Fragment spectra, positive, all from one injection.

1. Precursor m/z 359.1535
85.0295 / 7
104.9926 / 14
112.8972 / 6
116.9894 / 11
127.0396 / 11 C6H7O3+
136.0365 / 20 C5H7NNaO2+
137.0679 / 31
138.0531 / 42 C5H9NNaO2+
140.0683 / 12 C5H11NNaO2+
143.0310 / 8 C4H8NaO4+
144.0655 / 6 C6H10NO3+
145.0507 / 6 C7H5N4+
149.0678 / 6
162.0710 / 45
163.0810 / 10
177.1120 / 8
178.0584 / 10 C6H9N3NaO2+
179.0883 / 100
180.0767 / 52 C8H10N3O2+
186.0733 / 7 C6H13NNaO4+
195.1196 / 7
197.1014 / 84 C6H14N4NaO2+
201.0639 / 10
207.1210 / 24 C8H16N4NaO+
209.0906 / 16 C8H14N2NaO3+
221.1048 / 9
239.1106 / 14 C8H16N4NaO3+
249.1295 / 8
263.0977 / 13
279.1426 / 27 C11H20N4NaO3+ (loss of CH4O4)
299.1213 / 55 C11H20N2NaO6+ (loss of CH4N2O)
300.1082 / 7
315.1638 / 9 C11H24N4NaO5+ (loss of CO2)
341.1437 / 30 C12H22N4NaO6+ (loss of H2O)
342.1424 / 8
359.1545 / 31 C12H24N4NaO7+ precursor
Result: The ion is C12H24N4NaO7+. This ion alone may not settle the call. Retention time: 0.2 min.

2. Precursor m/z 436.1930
70.0655 / 4 C4H8N+
99.0433 / 3
145.0488 / 3
231.0840 / 49
232.0886 / 4
238.1189 / 18 C11H16N3O3+
256.1294 / 100 C11H18N3O4+
257.1327 / 17
274.1409 / 5 C11H20N3O5+
400.1713 / 4 C17H26N3O8+ (loss of 2 H2O)
418.1825 / 20 C17H28N3O9+ (loss of H2O)
419.1853 / 3
436.1923 / 30 C17H30N3O10+ precursor
Result: Likely formula C17H29N3O10 ([M+H]+, ion C17H30N3O10+). Retention time: 0.3 min.

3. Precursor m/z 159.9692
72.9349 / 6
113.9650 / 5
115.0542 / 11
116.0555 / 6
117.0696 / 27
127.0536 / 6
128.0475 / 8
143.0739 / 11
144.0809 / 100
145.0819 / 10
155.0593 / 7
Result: Unassigned. Retention time: 1.7 min.

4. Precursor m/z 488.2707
175.0873 / 5 C10H11N2O+
180.1048 / 5
190.0972 / 5 C10H12N3O+
191.0822 / 100 C10H11N2O2+
192.0869 / 15
195.0755 / 4
212.0968 / 7
213.0861 / 7
214.1085 / 4
216.1221 / 12
229.1577 / 4
230.1174 / 5 C14H16NO2+
231.0956 / 4
234.1330 / 4 C10H20NO5+
240.0997 / 5
243.1113 / 5
258.1137 / 5 C15H16NO3+
307.1264 / 35
308.1289 / 10
325.1404 / 56 C15H21N2O6+
326.1422 / 11
327.1464 / 6
454.2570 / 5
468.1989 / 5
Result: Likely formula C21H37N5O8 ([M+H]+, ion C21H38N5O8+). A better scan would help confirm this. Retention time: 3.4 min.
Ranked candidates for C21H37N5O8 [M+H]+: CC(C)CC(NC(=O)C(NC(=O)C(CCC(=O)O)NC(=O)C(N)CCC(N)=O)C(C)C)C(=O)O (in silico): 0.06; CCC(C)C(NC(=O)C(NC(=O)C(CCC(=O)O)NC(=O)C(N)CCC(N)=O)C(C)C)C(=O)O (in silico): 0.04; not listed: 0.90

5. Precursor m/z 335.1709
70.0654 / 100 C4H8N+
112.0877 / 65 C5H10N3+
119.0494 / 22 C8H7O+
147.0428 / 27 C7H5N3O+•
175.0396 / 64 C10H7O3+
176.0473 / 8
207.0662 / 88 C11H11O4+
208.0692 / 5
Result: Likely formula C16H22N4O4 ([M+H]+, ion C16H23N4O4+). Retention time: 3.8 min.
Ranked candidates for C16H22N4O4 [M+H]+: COc1cc(C=CC(=O)NC2CCCN2C(=N)N)cc(OC)c1O (in silico): 0.14; not listed: 0.86

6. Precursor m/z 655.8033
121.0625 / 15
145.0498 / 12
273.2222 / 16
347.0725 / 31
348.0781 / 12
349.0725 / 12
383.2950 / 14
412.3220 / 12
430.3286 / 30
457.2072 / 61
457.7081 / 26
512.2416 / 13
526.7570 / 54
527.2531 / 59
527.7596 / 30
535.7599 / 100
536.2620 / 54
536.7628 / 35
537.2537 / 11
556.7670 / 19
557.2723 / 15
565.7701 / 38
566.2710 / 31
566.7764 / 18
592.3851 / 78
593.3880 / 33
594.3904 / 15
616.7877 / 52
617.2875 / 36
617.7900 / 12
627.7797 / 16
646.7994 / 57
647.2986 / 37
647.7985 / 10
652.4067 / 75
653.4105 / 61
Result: Low-mass fragments fit 145.0498 C6H9O4+. Retention time: 4.1 min.

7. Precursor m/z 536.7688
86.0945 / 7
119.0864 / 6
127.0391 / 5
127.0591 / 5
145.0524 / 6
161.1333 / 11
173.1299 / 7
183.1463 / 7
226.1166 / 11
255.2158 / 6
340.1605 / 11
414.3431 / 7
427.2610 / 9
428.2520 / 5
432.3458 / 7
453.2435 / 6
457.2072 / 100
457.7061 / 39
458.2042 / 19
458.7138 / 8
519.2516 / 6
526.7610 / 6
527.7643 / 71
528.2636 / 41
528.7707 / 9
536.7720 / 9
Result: Low-mass fragments fit 161.1333 C12H17+, 127.0391 C6H7O3+. Retention time: 4.2 min.

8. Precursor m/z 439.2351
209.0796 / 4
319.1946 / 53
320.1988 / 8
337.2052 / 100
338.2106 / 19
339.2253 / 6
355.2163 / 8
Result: Tentative formulas, best first: C19H36N4NaO4S+ (score 0.09, explains 100%). Retention time: 8.2 min.

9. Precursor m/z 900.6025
184.0806 / 3
188.0899 / 3 C6H15NNaO4+
220.0387 / 7
261.2162 / 4
263.2382 / 3 C18H31O+
286.0694 / 4
304.0815 / 4 C15H14NO6+
597.4877 / 66 C37H66NaO4+
598.4901 / 29
599.4963 / 9
738.5283 / 3
782.4789 / 4
816.5156 / 6
817.5272 / 3
847.5112 / 2
864.5500 / 3
865.5337 / 3
900.6008 / 100 C46H87NNaO14+ precursor
Result: Tentatively the lipid Hex2Cer 34:1;O3 (C46H87NO14, [M+Na]+). This ion alone may not settle the call. Retention time: 9.7 min.

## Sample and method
Source given for the study: food metagenome
Acquired on: maXis
Preparation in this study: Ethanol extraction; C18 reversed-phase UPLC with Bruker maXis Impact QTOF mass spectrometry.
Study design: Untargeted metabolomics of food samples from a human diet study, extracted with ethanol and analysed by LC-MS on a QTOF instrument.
Sample: material: food; extract: ethanol; method: C18 RP-UPLC, Bruker maXis Impact QTOF
Data set: ONR - Human Diet - QTOF
